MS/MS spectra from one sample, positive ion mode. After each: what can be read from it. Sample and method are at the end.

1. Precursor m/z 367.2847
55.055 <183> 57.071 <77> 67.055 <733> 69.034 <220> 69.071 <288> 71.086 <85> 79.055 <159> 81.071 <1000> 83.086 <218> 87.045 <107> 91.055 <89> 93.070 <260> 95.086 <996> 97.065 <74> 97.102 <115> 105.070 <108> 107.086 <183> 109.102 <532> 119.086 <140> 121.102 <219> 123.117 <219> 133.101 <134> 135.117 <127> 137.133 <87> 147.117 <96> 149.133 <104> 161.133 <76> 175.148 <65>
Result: Low-mass fragments fit 161.133 C12H17+, 149.133 C11H17+, 147.117 C11H15+, 137.133 C10H17+, 135.117 C10H15+, 133.101 C10H13+, 123.117 C9H15+, 119.086 C9H11+, 109.102 C8H13+, 107.086 C8H11+, 105.070 C8H9+, 97.102 C7H13+, 97.065 C6H9O+, 95.086 C7H11+, 93.070 C7H9+, 91.055 C7H7+, 87.045 C4H7O2+, 83.086 C6H11+, 81.071 C6H9+, 79.055 C6H7+, 71.086 C5H11+, 69.071 C5H9+, 69.034 C4H5O+, 67.055 C5H7+, 57.071 C4H9+, 55.055 C4H7+. Eluted at 6.7 min.

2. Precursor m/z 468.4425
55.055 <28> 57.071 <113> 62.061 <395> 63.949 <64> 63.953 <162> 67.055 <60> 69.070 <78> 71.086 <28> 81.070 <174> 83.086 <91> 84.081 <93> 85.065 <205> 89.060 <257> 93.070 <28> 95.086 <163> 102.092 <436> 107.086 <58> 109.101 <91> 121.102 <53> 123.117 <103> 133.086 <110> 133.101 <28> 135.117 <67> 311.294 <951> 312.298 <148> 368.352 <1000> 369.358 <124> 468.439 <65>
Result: Low-mass fragments fit 135.117 C10H15+, 123.117 C9H15+, 109.101 C8H13+, 107.086 C8H11+, 95.086 C7H11+, 89.060 C4H9O2+, 85.065 C5H9O+, 84.081 C5H10N+, 83.086 C6H11+, 81.070 C6H9+, 69.070 C5H9+, 67.055 C5H7+, 62.061 C2H8NO+, 57.071 C4H9+. Eluted at 6.7 min.

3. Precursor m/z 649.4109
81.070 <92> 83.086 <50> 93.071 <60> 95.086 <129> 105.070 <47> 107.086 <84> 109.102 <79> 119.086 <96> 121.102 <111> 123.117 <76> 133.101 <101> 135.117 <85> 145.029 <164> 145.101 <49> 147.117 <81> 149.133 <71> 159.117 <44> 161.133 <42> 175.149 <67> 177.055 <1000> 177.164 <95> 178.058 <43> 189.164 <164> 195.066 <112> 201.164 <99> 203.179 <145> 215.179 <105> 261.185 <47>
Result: Low-mass fragments fit 149.133 C11H17+, 147.117 C11H15+, 135.117 C10H15+, 133.101 C10H13+, 123.117 C9H15+, 119.086 C9H11+, 109.102 C8H13+, 107.086 C8H11+, 95.086 C7H11+, 93.071 C7H9+, 83.086 C6H11+, 81.070 C6H9+. Eluted at 6.7 min.

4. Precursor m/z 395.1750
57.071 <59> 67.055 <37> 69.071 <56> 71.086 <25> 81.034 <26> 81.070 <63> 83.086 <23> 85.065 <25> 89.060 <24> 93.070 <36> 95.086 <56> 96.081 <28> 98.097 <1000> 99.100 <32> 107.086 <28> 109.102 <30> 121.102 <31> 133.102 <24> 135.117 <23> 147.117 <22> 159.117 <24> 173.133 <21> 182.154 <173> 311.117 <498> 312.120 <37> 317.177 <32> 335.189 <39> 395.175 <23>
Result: Low-mass fragments fit 98.097 C6H12N+, 95.086 C7H11+, 81.070 C6H9+, 69.071 C5H9+, 57.071 C4H9+. Eluted at 6.7 min.

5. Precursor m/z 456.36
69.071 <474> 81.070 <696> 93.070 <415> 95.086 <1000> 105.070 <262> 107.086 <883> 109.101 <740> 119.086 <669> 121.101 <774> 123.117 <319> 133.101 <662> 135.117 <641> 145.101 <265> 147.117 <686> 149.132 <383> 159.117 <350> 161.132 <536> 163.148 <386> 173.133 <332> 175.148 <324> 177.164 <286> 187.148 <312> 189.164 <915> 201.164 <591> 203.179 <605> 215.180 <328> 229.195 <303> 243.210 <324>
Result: Low-mass fragments fit 173.133 C13H17+, 163.148 C12H19+, 161.132 C12H17+, 159.117 C12H15+, 149.132 C11H17+, 147.117 C11H15+, 145.101 C11H13+, 135.117 C10H15+, 133.101 C10H13+, 123.117 C9H15+, 119.086 C9H11+, 109.101 C8H13+, 107.086 C8H11+, 105.070 C8H9+, 95.086 C7H11+, 93.070 C7H9+, 81.070 C6H9+, 69.071 C5H9+. Eluted at 6.7 min.

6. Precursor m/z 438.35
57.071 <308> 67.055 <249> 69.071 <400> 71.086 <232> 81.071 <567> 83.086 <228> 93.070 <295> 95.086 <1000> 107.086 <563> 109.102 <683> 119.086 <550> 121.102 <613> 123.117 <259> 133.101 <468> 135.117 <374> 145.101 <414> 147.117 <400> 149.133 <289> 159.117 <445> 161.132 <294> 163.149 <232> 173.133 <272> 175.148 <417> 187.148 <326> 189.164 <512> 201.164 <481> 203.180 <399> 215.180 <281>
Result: Low-mass fragments fit 173.133 C13H17+, 163.149 C12H19+, 161.132 C12H17+, 159.117 C12H15+, 149.133 C11H17+, 147.117 C11H15+, 145.101 C11H13+, 135.117 C10H15+, 133.101 C10H13+, 123.117 C9H15+, 119.086 C9H11+, 109.102 C8H13+, 107.086 C8H11+, 95.086 C7H11+, 93.070 C7H9+, 83.086 C6H11+, 81.071 C6H9+, 71.086 C5H11+, 69.071 C5H9+, 67.055 C5H7+, 57.071 C4H9+. Eluted at 6.7 min.

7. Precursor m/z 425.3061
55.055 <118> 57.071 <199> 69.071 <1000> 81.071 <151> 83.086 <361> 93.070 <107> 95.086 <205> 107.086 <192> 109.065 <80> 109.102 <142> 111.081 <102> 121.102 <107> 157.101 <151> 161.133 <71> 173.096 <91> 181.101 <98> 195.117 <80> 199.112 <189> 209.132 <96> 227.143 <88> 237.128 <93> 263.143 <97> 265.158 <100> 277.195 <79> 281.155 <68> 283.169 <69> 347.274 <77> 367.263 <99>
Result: Low-mass fragments fit 161.133 C12H17+, 157.101 C12H13+, 109.102 C8H13+, 107.086 C8H11+, 95.086 C7H11+, 93.070 C7H9+, 83.086 C6H11+, 81.071 C6H9+, 69.071 C5H9+, 57.071 C4H9+, 55.055 C4H7+. Eluted at 6.7 min.

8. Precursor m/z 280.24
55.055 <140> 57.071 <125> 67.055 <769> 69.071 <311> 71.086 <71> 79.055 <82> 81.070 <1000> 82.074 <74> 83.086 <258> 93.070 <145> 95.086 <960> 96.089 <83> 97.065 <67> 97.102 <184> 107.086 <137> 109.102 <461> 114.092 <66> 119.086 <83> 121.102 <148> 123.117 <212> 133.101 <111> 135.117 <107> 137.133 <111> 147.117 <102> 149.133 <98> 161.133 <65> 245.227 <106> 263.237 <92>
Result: Low-mass fragments fit 161.133 C12H17+, 149.133 C11H17+, 147.117 C11H15+, 137.133 C10H17+, 135.117 C10H15+, 133.101 C10H13+, 123.117 C9H15+, 119.086 C9H11+, 109.102 C8H13+, 107.086 C8H11+, 97.102 C7H13+, 97.065 C6H9O+, 95.086 C7H11+, 93.070 C7H9+, 83.086 C6H11+, 81.070 C6H9+, 79.055 C6H7+, 71.086 C5H11+, 69.071 C5H9+, 67.055 C5H7+, 57.071 C4H9+, 55.055 C4H7+. Eluted at 6.7 min.

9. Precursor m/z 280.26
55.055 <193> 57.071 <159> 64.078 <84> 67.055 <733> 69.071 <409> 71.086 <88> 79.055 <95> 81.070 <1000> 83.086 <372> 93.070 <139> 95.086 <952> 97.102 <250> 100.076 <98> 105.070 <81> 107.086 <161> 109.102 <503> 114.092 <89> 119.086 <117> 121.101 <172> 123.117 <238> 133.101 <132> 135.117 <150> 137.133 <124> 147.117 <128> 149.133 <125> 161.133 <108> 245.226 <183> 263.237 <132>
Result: Low-mass fragments fit 79.055 C6H7+, 71.086 C5H11+, 69.071 C5H9+, 67.055 C5H7+, 57.071 C4H9+, 55.055 C4H7+. Eluted at 6.7 min.

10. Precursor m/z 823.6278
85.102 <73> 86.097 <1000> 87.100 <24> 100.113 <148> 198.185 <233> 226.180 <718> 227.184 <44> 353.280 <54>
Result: Low-mass fragments fit 100.113 C6H14N+, 86.097 C5H12N+, 85.102 C6H13+. Eluted at 6.8 min.

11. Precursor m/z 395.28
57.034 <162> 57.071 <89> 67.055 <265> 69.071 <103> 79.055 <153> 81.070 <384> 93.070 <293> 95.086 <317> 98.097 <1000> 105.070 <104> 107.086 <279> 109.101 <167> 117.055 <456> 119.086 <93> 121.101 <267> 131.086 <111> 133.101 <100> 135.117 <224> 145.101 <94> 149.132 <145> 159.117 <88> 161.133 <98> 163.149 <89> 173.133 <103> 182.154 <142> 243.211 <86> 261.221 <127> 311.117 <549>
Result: Low-mass fragments fit 173.133 C13H17+, 163.149 C12H19+, 161.133 C12H17+, 159.117 C12H15+, 149.132 C11H17+, 145.101 C11H13+, 135.117 C10H15+, 133.101 C10H13+, 131.086 C10H11+, 119.086 C9H11+, 117.055 C5H9O3+, 109.101 C8H13+, 107.086 C8H11+, 105.070 C8H9+, 98.097 C6H12N+, 95.086 C7H11+, 93.070 C7H9+, 81.070 C6H9+, 79.055 C6H7+, 69.071 C5H9+, 67.055 C5H7+, 57.071 C4H9+, 57.034 C3H5O+. Eluted at 6.8 min.

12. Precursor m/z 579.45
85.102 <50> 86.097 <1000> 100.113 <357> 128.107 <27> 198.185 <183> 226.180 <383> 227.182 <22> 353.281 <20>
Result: Low-mass fragments fit 100.113 C6H14N+, 86.097 C5H12N+. Eluted at 6.8 min.

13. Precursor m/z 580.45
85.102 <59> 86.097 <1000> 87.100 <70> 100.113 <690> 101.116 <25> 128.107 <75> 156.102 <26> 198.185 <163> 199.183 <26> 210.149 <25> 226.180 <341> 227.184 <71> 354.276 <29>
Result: Low-mass fragments fit 100.113 C6H14N+, 86.097 C5H12N+, 85.102 C6H13+. Eluted at 6.8 min.

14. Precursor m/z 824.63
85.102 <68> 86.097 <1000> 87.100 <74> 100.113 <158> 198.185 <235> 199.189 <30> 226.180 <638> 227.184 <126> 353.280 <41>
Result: Low-mass fragments fit 100.113 C6H14N+, 86.097 C5H12N+, 85.102 C6H13+. Eluted at 6.8 min.

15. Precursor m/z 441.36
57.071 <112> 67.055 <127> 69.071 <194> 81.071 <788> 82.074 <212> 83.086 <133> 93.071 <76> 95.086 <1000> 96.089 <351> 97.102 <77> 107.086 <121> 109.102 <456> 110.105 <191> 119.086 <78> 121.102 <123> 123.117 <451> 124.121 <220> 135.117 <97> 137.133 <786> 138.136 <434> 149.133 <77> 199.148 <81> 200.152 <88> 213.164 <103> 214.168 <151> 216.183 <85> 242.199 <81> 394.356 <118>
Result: Low-mass fragments fit 149.133 C11H17+, 137.133 C10H17+, 135.117 C10H15+, 123.117 C9H15+, 119.086 C9H11+, 109.102 C8H13+, 107.086 C8H11+, 97.102 C7H13+, 95.086 C7H11+, 93.071 C7H9+, 83.086 C6H11+, 81.071 C6H9+, 69.071 C5H9+, 67.055 C5H7+, 57.071 C4H9+. Eluted at 6.8 min.

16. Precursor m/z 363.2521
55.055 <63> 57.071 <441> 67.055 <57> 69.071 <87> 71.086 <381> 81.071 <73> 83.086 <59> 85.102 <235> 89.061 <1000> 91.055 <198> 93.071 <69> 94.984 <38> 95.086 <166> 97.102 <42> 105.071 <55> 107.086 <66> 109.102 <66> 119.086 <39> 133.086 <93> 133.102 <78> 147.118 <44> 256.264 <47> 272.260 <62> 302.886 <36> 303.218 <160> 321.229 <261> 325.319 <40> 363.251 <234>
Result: Low-mass fragments fit 133.102 C10H13+, 109.102 C8H13+, 107.086 C8H11+, 105.071 C8H9+, 95.086 C7H11+, 93.071 C7H9+, 91.055 C7H7+, 89.061 C4H9O2+, 85.102 C6H13+, 83.086 C6H11+, 81.071 C6H9+, 71.086 C5H11+, 69.071 C5H9+, 67.055 C5H7+, 57.071 C4H9+, 55.055 C4H7+. Eluted at 6.8 min.

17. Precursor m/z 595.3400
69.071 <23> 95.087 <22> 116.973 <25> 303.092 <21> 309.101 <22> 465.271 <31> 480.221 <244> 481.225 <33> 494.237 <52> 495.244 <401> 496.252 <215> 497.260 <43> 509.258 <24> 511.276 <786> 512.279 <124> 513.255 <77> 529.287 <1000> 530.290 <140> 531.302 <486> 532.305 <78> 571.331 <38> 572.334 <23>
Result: Tentative composition C32H49O10+. The selected precursor is its M+2 isotope peak. Eluted at 6.8 min.

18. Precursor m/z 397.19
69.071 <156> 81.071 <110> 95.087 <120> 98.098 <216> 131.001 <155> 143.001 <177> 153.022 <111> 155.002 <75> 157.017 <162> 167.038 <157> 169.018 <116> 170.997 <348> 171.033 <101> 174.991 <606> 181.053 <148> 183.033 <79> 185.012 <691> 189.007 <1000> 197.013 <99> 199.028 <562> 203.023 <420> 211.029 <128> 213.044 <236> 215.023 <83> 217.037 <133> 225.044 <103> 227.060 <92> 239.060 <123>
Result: Low-mass fragments fit 98.098 C6H12N+, 81.071 C6H9+. Eluted at 6.8 min.

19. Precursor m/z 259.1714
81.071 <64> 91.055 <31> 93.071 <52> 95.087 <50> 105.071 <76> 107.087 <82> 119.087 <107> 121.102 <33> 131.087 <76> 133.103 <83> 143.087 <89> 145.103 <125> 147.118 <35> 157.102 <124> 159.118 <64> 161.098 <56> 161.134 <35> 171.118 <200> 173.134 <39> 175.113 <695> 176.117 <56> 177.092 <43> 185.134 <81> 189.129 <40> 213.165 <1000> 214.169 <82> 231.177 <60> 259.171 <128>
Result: Low-mass fragments fit 171.118 C13H15+, 159.118 C12H15+, 157.102 C12H13+, 145.103 C11H13+, 143.087 C11H11+, 131.087 C10H11+, 119.087 C9H11+, 107.087 C8H11+, 105.071 C8H9+, 93.071 C7H9+, 81.071 C6H9+. Eluted at 6.8 min.

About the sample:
Organism: Euphorbiaceae
Acquired on: Q-Exactive Plus
Preparation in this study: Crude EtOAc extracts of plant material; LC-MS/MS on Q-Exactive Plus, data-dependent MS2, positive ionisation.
Setting: New Caledonia
Material: plant crude extract
Method: Q-Exactive Plus, ddMS2, positive mode
Extract: ethyl acetate
Dataset: New Caledonian Euphorbiaceae part2
Repository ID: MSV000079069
